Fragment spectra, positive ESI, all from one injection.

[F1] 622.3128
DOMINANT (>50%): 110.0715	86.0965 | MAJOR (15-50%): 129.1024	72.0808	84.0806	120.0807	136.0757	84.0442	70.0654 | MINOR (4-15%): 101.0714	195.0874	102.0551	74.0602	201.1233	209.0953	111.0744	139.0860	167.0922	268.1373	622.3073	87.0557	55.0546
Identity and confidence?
Tentative formulas, best first: C32H41FN7O5+ (97% of fragment height). Top candidate: [M+H]+ of C32H40FN7O5. Assuming C32H41FN7O5+: assigned ions: 201.1233 C9H17N2O3+, 195.0874 C8H11N4O2+, 139.0860 C7H11N2O+, 136.0757 C8H10NO+, 129.1024 C6H13N2O+, 120.0807 C8H10N+, 102.0551 C4H8NO2+, 101.0714 C4H9N2O+, 87.0557 C3H7N2O+, 86.0965 C5H12N+, 84.0806 C5H10N+, 84.0442 C4H6NO+, 74.0602 C3H8NO+, 72.0808 C4H10N+, 70.0654 C4H8N+, 55.0546 C4H7+. The spectrum may be mixed. Retention time: 476 s. Collision energy 32.

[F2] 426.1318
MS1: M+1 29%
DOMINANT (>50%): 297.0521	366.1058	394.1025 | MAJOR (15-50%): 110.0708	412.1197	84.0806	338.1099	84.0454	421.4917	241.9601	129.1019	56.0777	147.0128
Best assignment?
By mass alone: 110.0708 C5H8N3+, 84.0806 C5H10N+. Commonly read as 110.0708 (histidine immonium), 84.0806 (lysine or pipecolate immonium), though other structures fit. Retention time: 476 s. Collision energy 32.

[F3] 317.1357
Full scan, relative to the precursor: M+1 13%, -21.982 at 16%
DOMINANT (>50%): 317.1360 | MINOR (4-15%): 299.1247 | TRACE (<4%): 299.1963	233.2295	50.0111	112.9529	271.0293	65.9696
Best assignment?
Best ion formula, uncertain: C16H22NaO5+. Retention time: 477 s. Collision energy 32.

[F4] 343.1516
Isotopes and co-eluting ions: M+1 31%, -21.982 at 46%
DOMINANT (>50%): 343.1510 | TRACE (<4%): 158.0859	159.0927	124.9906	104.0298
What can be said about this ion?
The ion is C18H24NaO5+. Another ion of the same compound would help confirm this. Retention time: 478 s. Collision energy 32.

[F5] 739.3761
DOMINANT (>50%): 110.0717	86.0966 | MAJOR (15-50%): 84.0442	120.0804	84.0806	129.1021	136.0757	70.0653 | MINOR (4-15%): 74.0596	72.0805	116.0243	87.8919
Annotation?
By mass alone: 136.0757 C8H10NO+, 129.1021 C6H13N2O+, 120.0804 C8H10N+, 110.0717 C5H8N3+, 86.0966 C5H12N+, 84.0806 C5H10N+, 84.0442 C4H6NO+, 74.0596 C3H8NO+, 72.0805 C4H10N+, 70.0653 C4H8N+. Commonly read as 136.0757 (tyrosine immonium), 120.0804 (phenylalanine immonium), 110.0717 (histidine immonium), though other structures fit. The spectrum may be mixed. Retention time: 478 s. Collision energy 32.

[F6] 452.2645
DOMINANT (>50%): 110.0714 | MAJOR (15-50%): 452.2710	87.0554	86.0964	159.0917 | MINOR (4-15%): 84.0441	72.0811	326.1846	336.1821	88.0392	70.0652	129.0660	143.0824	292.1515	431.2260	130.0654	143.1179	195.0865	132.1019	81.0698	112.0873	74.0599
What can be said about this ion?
Best ion formula, uncertain: C24H38NO7+. A better scan would help confirm this. The spectrum may be mixed. Retention time: 478 s. Collision energy 32.

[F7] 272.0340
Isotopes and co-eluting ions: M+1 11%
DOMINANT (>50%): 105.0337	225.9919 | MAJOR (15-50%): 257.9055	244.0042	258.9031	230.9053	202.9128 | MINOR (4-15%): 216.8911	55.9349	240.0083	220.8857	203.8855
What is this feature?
Likely inorganic or metal-containing ion. A better scan would help confirm this. Estimated probability 0.78. Retention time: 479 s. Collision energy 32.

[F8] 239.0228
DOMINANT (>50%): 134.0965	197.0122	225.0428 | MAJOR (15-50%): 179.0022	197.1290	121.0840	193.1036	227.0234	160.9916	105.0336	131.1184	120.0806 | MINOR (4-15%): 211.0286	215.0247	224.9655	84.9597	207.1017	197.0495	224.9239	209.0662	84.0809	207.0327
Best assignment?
Neutral losses: C2H2O to 197.0122, C2H4O2 to 179.0022. The spectrum may be mixed. Retention time: 480 s. Collision energy 32.

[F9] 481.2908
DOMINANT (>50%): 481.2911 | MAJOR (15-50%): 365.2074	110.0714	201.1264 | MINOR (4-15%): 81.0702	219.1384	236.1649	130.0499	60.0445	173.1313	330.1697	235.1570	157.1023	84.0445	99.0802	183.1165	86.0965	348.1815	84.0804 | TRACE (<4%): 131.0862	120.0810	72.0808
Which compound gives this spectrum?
Best ion formula, uncertain: C25H41N2O7+. A better scan would help confirm this. Estimated probability 0.87. The spectrum may be mixed. Retention time: 481 s. Collision energy 32.
Peak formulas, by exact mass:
60.0445 C2H6NO+
72.0808 C4H10N+
81.0702 C6H9+
84.0445 C4H6NO+
84.0804 C5H10N+
86.0965 C5H12N+
99.0802 C6H11O+
120.0810 C8H10N+
130.0499 C5H8NO3+
131.0862 C10H11+
157.1023 C12H13+
183.1165 C14H15+
219.1384 C14H19O2+
235.1570 C14H21NO2+•
236.1649 C14H22NO2+
348.1815 C19H26NO5+
365.2074 C19H29N2O5+
481.2911 C25H41N2O7+ precursor

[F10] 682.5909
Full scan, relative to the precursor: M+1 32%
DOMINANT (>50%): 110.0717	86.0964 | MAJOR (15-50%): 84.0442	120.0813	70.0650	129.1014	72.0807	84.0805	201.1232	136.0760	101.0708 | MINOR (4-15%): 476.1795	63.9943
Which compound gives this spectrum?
By mass alone: 136.0760 C8H10NO+, 120.0813 C8H10N+, 110.0717 C5H8N3+, 101.0708 C4H9N2O+, 86.0964 C5H12N+, 84.0805 C5H10N+, 84.0442 C4H6NO+, 72.0807 C4H10N+, 70.0650 C4H8N+. Commonly read as 136.0760 (tyrosine immonium), 120.0813 (phenylalanine immonium), 110.0717 (histidine immonium), though other structures fit. Retention time: 481 s. Collision energy 32.

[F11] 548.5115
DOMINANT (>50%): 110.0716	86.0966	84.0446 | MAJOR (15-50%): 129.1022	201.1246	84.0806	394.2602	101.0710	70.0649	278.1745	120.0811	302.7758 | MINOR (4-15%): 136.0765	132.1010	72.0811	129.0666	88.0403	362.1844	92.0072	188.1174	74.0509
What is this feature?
By mass alone: 129.1022 C6H13N2O+, 120.0811 C8H10N+, 110.0716 C5H8N3+, 101.0710 C4H9N2O+, 86.0966 C5H12N+, 84.0806 C5H10N+, 84.0446 C4H6NO+, 72.0811 C4H10N+, 70.0649 C4H8N+. Commonly read as 120.0811 (phenylalanine immonium), 110.0716 (histidine immonium), 86.0966 (leucine or isoleucine immonium), though other structures fit. Retention time: 481 s. Collision energy 32.

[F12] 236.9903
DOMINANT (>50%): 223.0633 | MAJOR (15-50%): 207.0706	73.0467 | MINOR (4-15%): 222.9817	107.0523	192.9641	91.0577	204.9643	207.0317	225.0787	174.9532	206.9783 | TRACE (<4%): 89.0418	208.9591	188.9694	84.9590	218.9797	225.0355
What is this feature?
Likely siloxane background ion. Estimated probability 0.95. The spectrum may be mixed. Retention time: 481 s. Collision energy 32.

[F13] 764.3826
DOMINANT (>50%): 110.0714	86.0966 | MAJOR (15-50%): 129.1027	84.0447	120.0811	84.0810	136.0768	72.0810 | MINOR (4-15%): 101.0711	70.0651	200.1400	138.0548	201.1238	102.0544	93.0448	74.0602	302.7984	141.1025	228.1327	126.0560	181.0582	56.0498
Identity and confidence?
By mass alone: 141.1025 C7H13N2O+, 138.0548 C7H8NO2+, 129.1027 C6H13N2O+, 120.0811 C8H10N+, 110.0714 C5H8N3+, 101.0711 C4H9N2O+, 93.0448 C5H5N2+, 86.0966 C5H12N+, 84.0810 C5H10N+, 84.0447 C4H6NO+, 74.0602 C3H8NO+, 72.0810 C4H10N+, 70.0651 C4H8N+, 56.0498 C3H6N+. Commonly read as 120.0811 (phenylalanine immonium), 110.0714 (histidine immonium), 86.0966 (leucine or isoleucine immonium), though other structures fit. The spectrum may be mixed. Retention time: 481 s. Collision energy 32.

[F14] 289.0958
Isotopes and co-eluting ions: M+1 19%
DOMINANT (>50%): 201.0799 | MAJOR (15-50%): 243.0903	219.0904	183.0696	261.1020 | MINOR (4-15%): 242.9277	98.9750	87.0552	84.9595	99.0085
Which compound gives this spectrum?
Neutral losses: CO to 261.1020, CH2O2 to 243.0903. By mass alone: 87.0552 C3H7N2O+. Tentative formulas, best first: C9H23O6P2+ (68% of fragment height). Retention time: 482 s. Collision energy 32.

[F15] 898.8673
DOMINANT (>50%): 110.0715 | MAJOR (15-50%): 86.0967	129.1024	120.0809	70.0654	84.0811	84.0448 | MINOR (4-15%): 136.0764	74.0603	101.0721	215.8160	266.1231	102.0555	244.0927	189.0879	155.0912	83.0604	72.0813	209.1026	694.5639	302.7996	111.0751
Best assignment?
By mass alone: 136.0764 C8H10NO+, 129.1024 C6H13N2O+, 120.0809 C8H10N+, 110.0715 C5H8N3+, 102.0555 C4H8NO2+, 86.0967 C5H12N+, 84.0811 C5H10N+, 84.0448 C4H6NO+, 74.0603 C3H8NO+, 70.0654 C4H8N+. Commonly read as 120.0809 (phenylalanine immonium), 110.0715 (histidine immonium), 86.0967 (leucine or isoleucine immonium), though other structures fit. The spectrum may be mixed. Retention time: 483 s. Collision energy 32.

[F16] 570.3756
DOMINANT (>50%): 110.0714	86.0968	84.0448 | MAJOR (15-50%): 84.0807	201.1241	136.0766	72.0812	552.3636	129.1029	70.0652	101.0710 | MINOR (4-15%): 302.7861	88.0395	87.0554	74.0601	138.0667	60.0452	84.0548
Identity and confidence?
Tentative formulas, best first: C29H52N3O8+ (83% of fragment height). Top candidate: [M+H]+ of C29H51N3O8. Assuming C29H52N3O8+: assigned ions: 552.3636 C29H50N3O7+, 201.1241 C9H17N2O3+, 138.0667 C6H8N3O+, 136.0766 C8H10NO+, 129.1029 C6H13N2O+, 110.0714 C5H8N3+, 101.0710 C4H9N2O+, 88.0395 C3H6NO2+, 87.0554 C3H7N2O+, 86.0968 C5H12N+, 84.0807 C5H10N+, 84.0548 C3H6N3+, 84.0448 C4H6NO+, 74.0601 C3H8NO+, 72.0812 C4H10N+, 70.0652 C4H8N+, 60.0452 C2H6NO+. The spectrum may be mixed. Retention time: 483 s. Collision energy 32.

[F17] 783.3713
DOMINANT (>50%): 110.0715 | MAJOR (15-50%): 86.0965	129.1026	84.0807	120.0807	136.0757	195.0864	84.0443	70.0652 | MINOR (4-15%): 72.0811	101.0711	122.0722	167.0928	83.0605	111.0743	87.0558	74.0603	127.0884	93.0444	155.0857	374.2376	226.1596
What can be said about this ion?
By mass alone: 167.0928 C7H11N4O+, 136.0757 C8H10NO+, 129.1026 C6H13N2O+, 120.0807 C8H10N+, 110.0715 C5H8N3+, 101.0711 C4H9N2O+, 93.0444 C5H5N2+, 87.0558 C3H7N2O+, 86.0965 C5H12N+, 84.0807 C5H10N+, 84.0443 C4H6NO+, 83.0605 C4H7N2+, 74.0603 C3H8NO+, 72.0811 C4H10N+, 70.0652 C4H8N+. Commonly read as 136.0757 (tyrosine immonium), 120.0807 (phenylalanine immonium), 110.0715 (histidine immonium), though other structures fit. The spectrum may be mixed. Retention time: 483 s. Collision energy 32.

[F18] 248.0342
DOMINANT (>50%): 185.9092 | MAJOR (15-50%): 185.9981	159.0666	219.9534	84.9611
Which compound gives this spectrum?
Likely inorganic or metal-containing ion. A better scan would help confirm this. Estimated probability 0.78. Retention time: 483 s. Collision energy 32.

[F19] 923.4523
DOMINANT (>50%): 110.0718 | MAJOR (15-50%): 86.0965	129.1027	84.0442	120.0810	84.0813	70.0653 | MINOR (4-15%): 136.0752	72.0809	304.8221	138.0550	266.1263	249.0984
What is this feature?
By mass alone: 138.0550 C7H8NO2+, 129.1027 C6H13N2O+, 120.0810 C8H10N+, 110.0718 C5H8N3+, 86.0965 C5H12N+, 84.0813 C5H10N+, 84.0442 C4H6NO+, 72.0809 C4H10N+, 70.0653 C4H8N+. Commonly read as 120.0810 (phenylalanine immonium), 110.0718 (histidine immonium), 86.0965 (leucine or isoleucine immonium), though other structures fit. Retention time: 483 s. Collision energy 32.

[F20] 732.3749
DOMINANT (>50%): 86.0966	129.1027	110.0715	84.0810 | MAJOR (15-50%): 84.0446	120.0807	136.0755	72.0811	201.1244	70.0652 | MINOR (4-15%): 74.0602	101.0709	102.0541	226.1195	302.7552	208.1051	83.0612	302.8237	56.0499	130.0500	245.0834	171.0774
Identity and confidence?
By mass alone: 136.0755 C8H10NO+, 130.0500 C5H8NO3+, 129.1027 C6H13N2O+, 120.0807 C8H10N+, 110.0715 C5H8N3+, 101.0709 C4H9N2O+, 86.0966 C5H12N+, 84.0810 C5H10N+, 84.0446 C4H6NO+, 74.0602 C3H8NO+, 72.0811 C4H10N+, 70.0652 C4H8N+, 56.0499 C3H6N+. Commonly read as 136.0755 (tyrosine immonium), 120.0807 (phenylalanine immonium), 110.0715 (histidine immonium), though other structures fit. The spectrum may be mixed. Retention time: 483 s. Collision energy 32.

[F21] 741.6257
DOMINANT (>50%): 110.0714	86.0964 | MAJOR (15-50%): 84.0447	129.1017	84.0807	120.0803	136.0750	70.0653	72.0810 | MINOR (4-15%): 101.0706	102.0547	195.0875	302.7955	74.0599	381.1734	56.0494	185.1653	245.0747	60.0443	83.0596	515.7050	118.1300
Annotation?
By mass alone: 120.0803 C8H10N+, 110.0714 C5H8N3+, 102.0547 C4H8NO2+, 101.0706 C4H9N2O+, 86.0964 C5H12N+, 84.0807 C5H10N+, 84.0447 C4H6NO+, 74.0599 C3H8NO+, 72.0810 C4H10N+, 70.0653 C4H8N+, 60.0443 C2H6NO+, 56.0494 C3H6N+. Commonly read as 120.0803 (phenylalanine immonium), 110.0714 (histidine immonium), 86.0964 (leucine or isoleucine immonium), though other structures fit. The spectrum may be mixed. Retention time: 484 s. Collision energy 32.

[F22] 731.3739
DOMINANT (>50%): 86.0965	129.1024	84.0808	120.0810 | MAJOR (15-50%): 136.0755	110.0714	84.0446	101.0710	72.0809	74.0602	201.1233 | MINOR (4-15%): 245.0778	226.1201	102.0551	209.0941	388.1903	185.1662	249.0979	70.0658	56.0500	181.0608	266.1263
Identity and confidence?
By mass alone: 136.0755 C8H10NO+, 129.1024 C6H13N2O+, 120.0810 C8H10N+, 110.0714 C5H8N3+, 102.0551 C4H8NO2+, 101.0710 C4H9N2O+, 86.0965 C5H12N+, 84.0808 C5H10N+, 84.0446 C4H6NO+, 74.0602 C3H8NO+, 72.0809 C4H10N+, 70.0658 C4H8N+, 56.0500 C3H6N+. Commonly read as 136.0755 (tyrosine immonium), 120.0810 (phenylalanine immonium), 110.0714 (histidine immonium), though other structures fit. The spectrum may be mixed. Retention time: 484 s. Collision energy 32.

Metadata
MS platform: Thermo Q Exactive HF-X Orbitrap
Run type: pooled QC
Run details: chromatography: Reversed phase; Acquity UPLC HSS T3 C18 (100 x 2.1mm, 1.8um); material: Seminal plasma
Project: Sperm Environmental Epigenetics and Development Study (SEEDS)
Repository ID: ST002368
